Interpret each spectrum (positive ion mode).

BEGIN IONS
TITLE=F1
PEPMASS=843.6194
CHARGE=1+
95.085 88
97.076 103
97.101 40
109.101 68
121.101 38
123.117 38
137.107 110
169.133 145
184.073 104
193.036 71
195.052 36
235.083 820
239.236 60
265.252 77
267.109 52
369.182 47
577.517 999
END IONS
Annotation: Small ions: 137.107 C8H13N2+, 109.101 C8H13+, 97.076 C5H9N2+, 95.085 C7H11+. Formula: undetermined. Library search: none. tR 53.4 min.

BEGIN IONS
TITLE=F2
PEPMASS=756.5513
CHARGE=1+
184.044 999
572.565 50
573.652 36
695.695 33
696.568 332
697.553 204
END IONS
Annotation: Ion formula probably C42H79NO8P+. tR 53.7 min.

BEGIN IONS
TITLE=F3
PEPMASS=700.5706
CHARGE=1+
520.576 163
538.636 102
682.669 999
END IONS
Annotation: Ion formula probably C40H78NO8+. Much of the strong signal is not assigned to this ion. tR 53.7 min.

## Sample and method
Organism: Homo sapiens
Acquired on: LTQ Orbitrap Velos
Sample metadata: time: 48 h; treatment: mock infection (control); material: primary lung fibroblasts; method: lipidomics LC-MS/MS, HSST3 column, positive mode
Project: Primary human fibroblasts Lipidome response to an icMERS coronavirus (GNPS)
